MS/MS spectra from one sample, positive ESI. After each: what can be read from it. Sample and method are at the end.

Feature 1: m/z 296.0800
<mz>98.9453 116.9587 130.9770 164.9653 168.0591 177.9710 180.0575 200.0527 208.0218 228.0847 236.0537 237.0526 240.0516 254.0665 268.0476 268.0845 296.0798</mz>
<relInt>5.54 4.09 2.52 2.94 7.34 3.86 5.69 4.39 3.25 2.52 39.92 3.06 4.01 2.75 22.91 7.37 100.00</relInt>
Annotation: Neutral losses: CO to 268.0845, C2H4 to 268.0476. It comes off at 2.5 min.

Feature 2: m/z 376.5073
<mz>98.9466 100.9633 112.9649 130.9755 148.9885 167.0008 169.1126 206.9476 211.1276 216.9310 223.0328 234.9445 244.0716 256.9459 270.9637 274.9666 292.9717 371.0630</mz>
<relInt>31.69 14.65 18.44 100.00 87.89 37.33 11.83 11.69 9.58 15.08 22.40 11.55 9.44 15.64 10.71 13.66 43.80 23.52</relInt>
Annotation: Reads as inorganic or metal-containing ion. (p = 0.80). It comes off at 2.7 min.

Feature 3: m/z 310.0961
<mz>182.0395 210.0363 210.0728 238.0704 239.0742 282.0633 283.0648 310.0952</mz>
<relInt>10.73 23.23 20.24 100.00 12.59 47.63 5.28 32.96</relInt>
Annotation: Formula candidates: C11H20NO7S+, score 0.20. Neutral losses: C2H4 to 282.0633. It comes off at 2.7 min.

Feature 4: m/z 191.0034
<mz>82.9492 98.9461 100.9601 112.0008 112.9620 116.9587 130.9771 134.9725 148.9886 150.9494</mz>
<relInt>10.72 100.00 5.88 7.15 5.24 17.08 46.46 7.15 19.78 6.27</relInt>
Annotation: Reads as inorganic or metal-containing ion. (p = 0.80). It comes off at 2.7 min.

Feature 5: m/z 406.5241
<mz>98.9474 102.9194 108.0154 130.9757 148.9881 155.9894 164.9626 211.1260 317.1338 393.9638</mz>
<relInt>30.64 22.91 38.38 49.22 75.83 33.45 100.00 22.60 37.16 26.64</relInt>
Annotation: Reads as inorganic or metal-containing ion. A better scan would help confirm this. (p = 0.78). It comes off at 3.2 min.

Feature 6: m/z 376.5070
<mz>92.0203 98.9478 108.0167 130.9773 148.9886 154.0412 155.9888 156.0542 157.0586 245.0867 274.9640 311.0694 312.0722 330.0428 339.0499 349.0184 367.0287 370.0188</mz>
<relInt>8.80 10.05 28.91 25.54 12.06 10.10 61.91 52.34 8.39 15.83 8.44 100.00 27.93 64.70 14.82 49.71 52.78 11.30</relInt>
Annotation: Reads as inorganic or metal-containing ion. A better scan would help confirm this. (p = 0.78). It comes off at 3.3 min.

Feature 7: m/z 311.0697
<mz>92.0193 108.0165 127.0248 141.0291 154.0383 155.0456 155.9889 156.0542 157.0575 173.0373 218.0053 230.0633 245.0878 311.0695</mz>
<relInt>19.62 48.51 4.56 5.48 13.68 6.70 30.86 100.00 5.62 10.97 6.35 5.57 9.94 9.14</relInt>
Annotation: Unknown. It comes off at 3.4 min.

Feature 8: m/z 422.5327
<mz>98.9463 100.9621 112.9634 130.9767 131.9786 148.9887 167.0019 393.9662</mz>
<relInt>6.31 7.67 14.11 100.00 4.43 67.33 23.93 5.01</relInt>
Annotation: Reads as inorganic or metal-containing ion. (p = 0.80). It comes off at 3.4 min.

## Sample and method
Instrument: impact HD
Run type: pooled QC
Dataset: Human Skin Microbiome Isolates
Accession: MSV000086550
